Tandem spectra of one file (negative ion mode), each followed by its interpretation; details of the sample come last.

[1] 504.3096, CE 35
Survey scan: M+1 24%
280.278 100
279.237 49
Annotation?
Ion formula probably C25H47NO7P-. A better scan would help confirm this. Confidence 0.71. It comes off at 4824 s.
Chance of each structure for C25H48NO7P [M-H]-: CCCCCC=CCC=CCCCCCCCC(=O)OC(CO)COP(=O)(O)OCCN(C)C, p=0.11 | not listed, p=0.89

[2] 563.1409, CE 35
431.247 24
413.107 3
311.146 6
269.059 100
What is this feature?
The ion is C26H27O14-. A better scan would help confirm this. The spectrum may be mixed. It comes off at 4824 s.

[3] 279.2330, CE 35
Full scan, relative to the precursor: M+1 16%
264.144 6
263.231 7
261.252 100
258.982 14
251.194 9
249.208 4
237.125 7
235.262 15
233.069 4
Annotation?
Ion formula probably C18H31O2-. Some main peaks are unassigned, so the spectrum may be mixed. It comes off at 4825 s.

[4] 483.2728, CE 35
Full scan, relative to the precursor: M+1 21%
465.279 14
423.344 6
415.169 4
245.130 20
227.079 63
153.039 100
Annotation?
Ion formula probably C22H44O9P-. A better scan would help confirm this. Some main peaks are unassigned, so the spectrum may be mixed. It comes off at 4834 s.

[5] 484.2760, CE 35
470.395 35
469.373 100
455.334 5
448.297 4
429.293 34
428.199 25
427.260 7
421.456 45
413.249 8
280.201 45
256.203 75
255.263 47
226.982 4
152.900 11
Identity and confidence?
Ion formula probably C22H44O9P-. What was isolated is the M+1 isotope of that ion. It comes off at 4836 s.

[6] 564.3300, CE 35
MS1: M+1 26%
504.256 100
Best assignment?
Ion formula probably C27H51NO9P-. A better scan would help confirm this. Some main peaks are unassigned, so the spectrum may be mixed. It comes off at 4843 s.

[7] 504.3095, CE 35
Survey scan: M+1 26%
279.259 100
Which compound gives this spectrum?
Ion formula probably C25H47NO7P-. This ion alone may not settle the call. It comes off at 4850 s.

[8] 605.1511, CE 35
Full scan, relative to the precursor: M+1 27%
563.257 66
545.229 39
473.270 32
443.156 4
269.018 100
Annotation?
Ion formula probably C28H29O15-. A better scan would help confirm this. Some main peaks are unassigned, so the spectrum may be mixed. It comes off at 4855 s.

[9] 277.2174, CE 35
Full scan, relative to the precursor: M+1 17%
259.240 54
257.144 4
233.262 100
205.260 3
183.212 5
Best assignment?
Ion formula probably C18H29O2-. A better scan would help confirm this. Some main peaks are unassigned, so the spectrum may be mixed. It comes off at 4857 s.

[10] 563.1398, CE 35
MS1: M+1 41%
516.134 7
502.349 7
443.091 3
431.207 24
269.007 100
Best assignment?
Ion formula probably C26H27O14-. A better scan would help confirm this. It comes off at 4859 s.

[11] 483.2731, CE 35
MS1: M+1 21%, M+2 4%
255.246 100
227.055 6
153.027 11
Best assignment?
Ion formula probably C22H44O9P-. A better scan would help confirm this. Some main peaks are unassigned, so the spectrum may be mixed. It comes off at 4866 s.

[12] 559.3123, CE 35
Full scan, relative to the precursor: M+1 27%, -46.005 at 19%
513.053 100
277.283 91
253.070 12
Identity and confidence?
Ion formula probably C28H47O11-. A better scan would help confirm this. Some main peaks are unassigned, so the spectrum may be mixed. It comes off at 4883 s.

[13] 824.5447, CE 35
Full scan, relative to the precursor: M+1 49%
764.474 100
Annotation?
Ion formula probably C45H79NO10P-. Some main peaks are unassigned, so the spectrum may be mixed. It comes off at 4886 s.

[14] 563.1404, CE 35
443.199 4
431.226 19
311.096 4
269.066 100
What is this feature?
Ion formula probably C26H27O14-. A better scan would help confirm this. Confidence 0.81. The spectrum may be mixed. It comes off at 4895 s.
Peak assignments: 269.066 = C12H13O7-

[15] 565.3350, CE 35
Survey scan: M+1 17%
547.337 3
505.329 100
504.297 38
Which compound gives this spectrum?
Ion formula probably C27H51NO9P-. What was isolated is the M+1 isotope of that ion. Confidence 0.66. It comes off at 4895 s.

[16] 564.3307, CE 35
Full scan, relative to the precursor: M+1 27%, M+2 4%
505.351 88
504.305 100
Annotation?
Ion formula probably C27H51NO9P-. It comes off at 4897 s.

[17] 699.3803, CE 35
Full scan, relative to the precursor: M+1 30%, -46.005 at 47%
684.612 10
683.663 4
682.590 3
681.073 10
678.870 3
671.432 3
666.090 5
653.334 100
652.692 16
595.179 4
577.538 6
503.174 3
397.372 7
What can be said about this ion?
Ranked ion formulas (unconfirmed): C43H50F3N2O3- (score 0.78, explains 28%). It comes off at 4900 s.

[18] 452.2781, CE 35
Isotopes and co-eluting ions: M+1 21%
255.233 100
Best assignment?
Probably LPE 16:0, C21H44NO7P, as [M-H]-. Confidence 0.72. It comes off at 4901 s.
Peak assignments: 255.233 = C16H31O2-

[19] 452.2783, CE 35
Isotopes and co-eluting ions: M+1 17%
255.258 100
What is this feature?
Ion formula probably C21H43NO7P-. A better scan would help confirm this. It comes off at 4903 s.

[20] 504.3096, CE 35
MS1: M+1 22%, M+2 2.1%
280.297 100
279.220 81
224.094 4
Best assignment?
Ion formula probably C25H47NO7P-. This ion alone may not settle the call. It comes off at 4906 s.

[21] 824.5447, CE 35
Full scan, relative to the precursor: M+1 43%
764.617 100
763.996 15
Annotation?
Ion formula probably C45H79NO10P-. Some main peaks are unassigned, so the spectrum may be mixed. It comes off at 4919 s.

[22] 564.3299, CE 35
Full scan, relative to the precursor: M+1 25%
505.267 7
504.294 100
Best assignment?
Ion formula probably C27H51NO9P-. A better scan would help confirm this. Some main peaks are unassigned, so the spectrum may be mixed. It comes off at 4932 s.

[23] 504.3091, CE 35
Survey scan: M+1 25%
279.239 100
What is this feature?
Ion formula probably C25H47NO7P-. This ion alone may not settle the call. It comes off at 4932 s.

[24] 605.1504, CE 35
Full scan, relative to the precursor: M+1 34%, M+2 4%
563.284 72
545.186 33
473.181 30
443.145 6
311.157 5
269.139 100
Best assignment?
Ion formula probably C28H29O15-. A better scan would help confirm this. Confidence 0.71. It comes off at 4955 s.
Peak assignments: 269.139 = C14H21O5- | 473.181 = C25H29O9-
Chance of each structure for C28H30O15 [M-H]-: 6''-Acetylapiin, CC(=O)OCC1OC(Oc2cc(O)c3c(=O)cc(-c4ccc(O)cc4)oc3c2)C(OC2OCC(O)(CO)C2O)C(O)C1O, p=0.10 | not listed, p=0.90

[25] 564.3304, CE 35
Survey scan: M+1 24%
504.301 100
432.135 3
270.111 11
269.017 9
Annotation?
Ion formula probably C27H51NO9P-. Some main peaks are unassigned, so the spectrum may be mixed. It comes off at 4956 s.

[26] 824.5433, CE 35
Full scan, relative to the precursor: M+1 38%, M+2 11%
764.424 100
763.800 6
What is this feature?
Ion formula probably C45H79NO10P-. Some main peaks are unassigned, so the spectrum may be mixed. It comes off at 4956 s.

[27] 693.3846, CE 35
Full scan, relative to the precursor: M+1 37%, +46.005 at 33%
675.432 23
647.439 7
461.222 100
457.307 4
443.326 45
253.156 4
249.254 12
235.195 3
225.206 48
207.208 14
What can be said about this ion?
Ion formula probably C37H57O12-. A better scan would help confirm this. It comes off at 4957 s.

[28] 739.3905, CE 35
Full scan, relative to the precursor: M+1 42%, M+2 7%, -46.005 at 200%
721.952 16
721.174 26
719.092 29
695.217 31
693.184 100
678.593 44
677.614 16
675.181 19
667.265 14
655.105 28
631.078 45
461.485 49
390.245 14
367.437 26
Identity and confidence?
Ion formula probably C38H59O14-. This ion alone may not settle the call. Some main peaks are unassigned, so the spectrum may be mixed. It comes off at 4962 s.

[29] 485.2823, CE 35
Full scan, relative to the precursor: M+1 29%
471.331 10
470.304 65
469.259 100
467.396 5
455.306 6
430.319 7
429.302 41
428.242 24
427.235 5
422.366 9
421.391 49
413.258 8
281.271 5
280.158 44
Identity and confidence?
Ion formula probably C29H42O4P-. Some main peaks are unassigned, so the spectrum may be mixed. It comes off at 4975 s.

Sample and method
Listed for the study as a whole: Petroselinum crispum, blank sample
Acquired on: LTQ-FT (Thermo Fisher Scientific)
This injection: tissue: shoot; treatment: greenhouse grown; cultivar: Paramount; organism: Petroselinum crispum
Project: LC-MS analysis of parsley
